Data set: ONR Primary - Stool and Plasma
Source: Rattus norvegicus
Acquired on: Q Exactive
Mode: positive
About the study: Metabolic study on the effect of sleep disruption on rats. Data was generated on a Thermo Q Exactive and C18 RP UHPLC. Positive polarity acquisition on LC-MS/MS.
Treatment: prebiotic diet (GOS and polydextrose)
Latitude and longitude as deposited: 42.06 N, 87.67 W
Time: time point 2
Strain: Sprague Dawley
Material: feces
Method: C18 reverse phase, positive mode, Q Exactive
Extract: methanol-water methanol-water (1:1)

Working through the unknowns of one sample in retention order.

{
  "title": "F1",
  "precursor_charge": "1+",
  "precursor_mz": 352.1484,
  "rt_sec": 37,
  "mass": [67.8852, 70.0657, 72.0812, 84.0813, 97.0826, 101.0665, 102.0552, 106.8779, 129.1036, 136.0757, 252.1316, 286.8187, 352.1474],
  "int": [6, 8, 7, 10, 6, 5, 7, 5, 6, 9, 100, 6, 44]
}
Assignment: Best ion formula, uncertain: C14H23N3NaO6+. This ion alone may not settle the call.

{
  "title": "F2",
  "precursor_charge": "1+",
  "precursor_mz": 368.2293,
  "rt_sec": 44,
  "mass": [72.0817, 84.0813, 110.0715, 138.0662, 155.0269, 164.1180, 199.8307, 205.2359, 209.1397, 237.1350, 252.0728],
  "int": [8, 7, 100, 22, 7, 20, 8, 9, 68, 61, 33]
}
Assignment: Main product ions: 209.1397 C10H17N4O+, 110.0715 C5H8N3+. Likely formula C17H29N5O4 ([M+H]+, ion C17H30N5O4+).
Ranked candidates for C17H29N5O4 [M+H]+: CCC(C)C(NC(=O)C(NC(=O)C(N)Cc1cnc[nH]1)C(C)C)C(=O)O: 17%; CC(C)CC(NC(=O)C(NC(=O)C(N)Cc1cnc[nH]1)C(C)C)C(=O)O: 6%; not listed: 77%

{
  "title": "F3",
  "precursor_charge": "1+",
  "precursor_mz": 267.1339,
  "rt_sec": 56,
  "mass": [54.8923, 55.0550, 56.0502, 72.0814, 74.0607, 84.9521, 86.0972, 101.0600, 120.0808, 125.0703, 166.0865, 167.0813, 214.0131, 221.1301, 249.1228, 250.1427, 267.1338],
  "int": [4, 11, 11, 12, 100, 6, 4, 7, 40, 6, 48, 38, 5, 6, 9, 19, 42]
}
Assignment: [M+H]+ of C13H18N2O4; a weak lead is H-Thr-Phe-OH, CC(O)C(N)C(=O)NC(Cc1ccccc1)C(=O)O or something close to it. Class: Carboxylic acids and derivatives.
Ranked candidates for C13H18N2O4 [M+H]+: H-Thr-Phe-OH, CC(O)C(N)C(=O)NC(Cc1ccccc1)C(=O)O: 65%; not listed: 35%

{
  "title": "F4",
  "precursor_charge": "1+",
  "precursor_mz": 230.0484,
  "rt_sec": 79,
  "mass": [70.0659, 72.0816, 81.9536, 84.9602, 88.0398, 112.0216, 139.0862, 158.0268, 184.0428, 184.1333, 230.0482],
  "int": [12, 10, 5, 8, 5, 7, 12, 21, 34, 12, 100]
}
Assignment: Mass differences fit CH2O2 to 184.0428. Low-mass fragments fit 88.0398 C3H6NO2+.

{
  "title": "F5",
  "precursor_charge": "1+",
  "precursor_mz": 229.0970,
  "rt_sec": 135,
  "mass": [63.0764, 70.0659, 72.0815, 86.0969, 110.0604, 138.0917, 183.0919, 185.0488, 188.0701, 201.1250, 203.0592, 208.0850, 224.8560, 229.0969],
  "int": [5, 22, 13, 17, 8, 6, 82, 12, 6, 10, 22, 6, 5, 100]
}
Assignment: Assigned ions: 188.0701 C11H10NO2+, 183.0919 C12H11N2+, 110.0604 C6H8NO+, 70.0659 C4H8N+. Likely formula C13H12N2O2 ([M+H]+, ion C13H13N2O2+).
Ranked candidates for C13H12N2O2 [M+H]+: 1,4,5,10-tetrahydrophenazine-1-carboxylic acid, O=C(O)C1C=CCC2=C1Nc1ccccc1N2: 21%; CC1=NC(C(=O)O)Cc2c1[nH]c1ccccc21: 10%; not listed: 69%

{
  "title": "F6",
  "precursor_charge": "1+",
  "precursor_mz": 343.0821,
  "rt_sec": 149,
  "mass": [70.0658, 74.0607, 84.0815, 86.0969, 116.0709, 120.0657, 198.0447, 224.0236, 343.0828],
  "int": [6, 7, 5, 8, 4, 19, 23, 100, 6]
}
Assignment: Low-mass fragments fit 120.0657 C4H10NO3+, 86.0969 C5H12N+.

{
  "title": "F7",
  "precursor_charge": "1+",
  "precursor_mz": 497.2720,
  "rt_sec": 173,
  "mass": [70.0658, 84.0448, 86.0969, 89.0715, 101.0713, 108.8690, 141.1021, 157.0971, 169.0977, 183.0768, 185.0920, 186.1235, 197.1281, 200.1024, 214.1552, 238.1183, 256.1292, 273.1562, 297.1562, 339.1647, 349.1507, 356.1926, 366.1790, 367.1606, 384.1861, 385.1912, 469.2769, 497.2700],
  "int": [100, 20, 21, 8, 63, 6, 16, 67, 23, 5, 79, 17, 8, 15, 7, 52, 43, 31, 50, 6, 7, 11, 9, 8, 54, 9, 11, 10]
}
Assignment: Best ion formula, uncertain: C22H37N6O7+. This spectrum alone may not be enough to confirm it.
Ranked candidates for C22H36N6O7 [M+H]+: CCC(C)C(NC(=O)C1CCCN1C(=O)CN)C(=O)N1CCCC1C(=O)NC(CC(N)=O)C(=O)O: 10%; not listed: 90%

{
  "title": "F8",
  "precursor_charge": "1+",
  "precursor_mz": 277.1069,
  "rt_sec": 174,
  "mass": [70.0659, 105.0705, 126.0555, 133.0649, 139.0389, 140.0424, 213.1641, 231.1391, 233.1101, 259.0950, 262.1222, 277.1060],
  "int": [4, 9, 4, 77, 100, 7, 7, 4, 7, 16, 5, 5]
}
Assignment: Best ion formula, uncertain: C15H17O5+. Possibly formed in the source.

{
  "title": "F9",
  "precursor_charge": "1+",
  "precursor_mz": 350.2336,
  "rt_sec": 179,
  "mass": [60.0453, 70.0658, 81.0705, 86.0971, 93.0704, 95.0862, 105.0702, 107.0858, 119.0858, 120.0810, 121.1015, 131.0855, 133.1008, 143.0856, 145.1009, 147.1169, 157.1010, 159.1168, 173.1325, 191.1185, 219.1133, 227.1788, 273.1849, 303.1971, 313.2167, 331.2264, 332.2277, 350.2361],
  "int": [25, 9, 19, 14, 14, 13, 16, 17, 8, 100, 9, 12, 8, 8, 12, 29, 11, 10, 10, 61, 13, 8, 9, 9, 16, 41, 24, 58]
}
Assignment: Low-mass fragments fit 147.1169 C11H15+, 120.0810 C8H10N+, 107.0858 C8H11+, 105.0702 C8H9+, 81.0705 C6H9+.

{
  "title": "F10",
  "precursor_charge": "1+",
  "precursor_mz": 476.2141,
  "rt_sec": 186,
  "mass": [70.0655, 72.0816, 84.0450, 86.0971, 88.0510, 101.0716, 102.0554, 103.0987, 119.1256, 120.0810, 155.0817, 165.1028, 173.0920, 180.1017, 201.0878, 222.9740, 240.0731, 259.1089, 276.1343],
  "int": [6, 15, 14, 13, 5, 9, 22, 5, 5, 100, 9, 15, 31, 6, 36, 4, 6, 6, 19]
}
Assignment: Candidate ion formulas, none certain: C22H30N5O7+ (80% of fragment height). Low-mass fragments fit 173.0920 C7H13N2O3+, 165.1028 C9H13N2O+, 120.0810 C8H10N+, 102.0554 C4H8NO2+, 84.0450 C4H6NO+.

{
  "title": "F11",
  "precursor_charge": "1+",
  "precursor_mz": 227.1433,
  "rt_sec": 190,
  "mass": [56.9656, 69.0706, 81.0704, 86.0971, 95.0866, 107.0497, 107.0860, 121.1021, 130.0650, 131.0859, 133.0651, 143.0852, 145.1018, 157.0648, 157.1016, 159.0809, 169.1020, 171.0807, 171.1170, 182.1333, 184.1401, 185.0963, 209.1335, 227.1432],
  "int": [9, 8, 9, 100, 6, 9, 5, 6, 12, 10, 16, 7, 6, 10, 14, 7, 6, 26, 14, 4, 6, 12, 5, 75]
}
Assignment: Mass differences fit C3H6 to 185.0963, C4H8 to 171.0807. Low-mass fragments fit 171.1170 C13H15+, 157.1016 C12H13+, 131.0859 C10H11+, 107.0497 C7H7O+, 81.0704 C6H9+.

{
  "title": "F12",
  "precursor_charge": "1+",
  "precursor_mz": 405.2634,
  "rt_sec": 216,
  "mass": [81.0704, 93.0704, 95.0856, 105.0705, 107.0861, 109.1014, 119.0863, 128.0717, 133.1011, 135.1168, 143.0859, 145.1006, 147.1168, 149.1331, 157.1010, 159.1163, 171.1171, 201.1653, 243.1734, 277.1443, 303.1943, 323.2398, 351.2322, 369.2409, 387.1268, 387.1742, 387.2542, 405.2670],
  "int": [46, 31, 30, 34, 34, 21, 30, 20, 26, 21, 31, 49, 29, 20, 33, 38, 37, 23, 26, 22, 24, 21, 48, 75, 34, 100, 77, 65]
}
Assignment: Likely formula C24H36O5 ([M+H]+, ion C24H37O5+). Class: Steroids and steroid derivatives.
Ranked candidates for C24H36O5 [M+H]+: 2beta,3beta-Dihydroxy-6-oxo-5alpha-chol-7-en-24-oic acid, CC(CCC(=O)O)C1CCC2C3=CC(=O)C4CC(O)C(O)CC4(C)C3CCC21C: 9%; 3a-7,12-diketo-cholanic-acid, CC(CCC(=O)O)C1CCC2C3C(=O)CC4CC(O)CCC4(C)C3CC(=O)C12C: 5%; 3alpha-Hydroxy-11,12-dioxo-5beta-cholan-24-oic Acid, CC(CCC(=O)O)C1CCC2C3CCC4CC(O)CCC4(C)C3C(=O)C(=O)C12C: 5%; 3alpha-Hydroxy-1,7-dioxo-5beta-cholan-24-oic Acid, CC(CCC(=O)O)C1CCC2C3C(=O)CC4CC(O)CC(=O)C4(C)C3CCC12C: 4%; CC(CC(=O)C(=O)O)C1CCC2C3CCC4CC(O)CCC4(C)C3C(=O)CC12C: 3%; not listed: 74%

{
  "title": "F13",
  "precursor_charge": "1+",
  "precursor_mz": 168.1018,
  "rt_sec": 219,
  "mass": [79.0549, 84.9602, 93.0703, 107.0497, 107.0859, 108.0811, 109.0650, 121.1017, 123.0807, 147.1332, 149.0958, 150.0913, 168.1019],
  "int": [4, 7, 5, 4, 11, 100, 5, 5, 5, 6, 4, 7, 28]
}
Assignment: Fragment formulas: 150.0913 C9H12NO+, 123.0807 C8H11O+, 108.0811 C7H10N+, 107.0859 C8H11+. Likely formula C9H13NO2 ([M+H]+, ion C9H14NO2+).

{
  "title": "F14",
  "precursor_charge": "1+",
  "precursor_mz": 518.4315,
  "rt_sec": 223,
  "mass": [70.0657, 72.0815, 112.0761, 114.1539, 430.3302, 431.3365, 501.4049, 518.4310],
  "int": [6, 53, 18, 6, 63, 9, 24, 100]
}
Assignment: Likely formula C31H55N3O3 ([M+H]+, ion C31H56N3O3+). Class: Steroids and steroid derivatives.

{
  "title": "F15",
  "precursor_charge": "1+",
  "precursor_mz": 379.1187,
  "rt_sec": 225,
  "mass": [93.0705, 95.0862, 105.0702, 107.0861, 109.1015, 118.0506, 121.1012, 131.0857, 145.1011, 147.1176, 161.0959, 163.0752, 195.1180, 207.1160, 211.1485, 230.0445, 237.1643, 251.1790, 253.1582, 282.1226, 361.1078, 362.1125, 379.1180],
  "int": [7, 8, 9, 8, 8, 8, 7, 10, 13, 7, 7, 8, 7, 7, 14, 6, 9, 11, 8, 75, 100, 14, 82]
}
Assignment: Candidate ion formulas, none certain: C17H24NaO6S+ (71% of fragment height). Mass differences fit H2O to 361.1078. Low-mass fragments fit 145.1011 C11H13+, 131.0857 C10H11+, 109.1015 C8H13+, 107.0861 C8H11+, 105.0702 C8H9+.
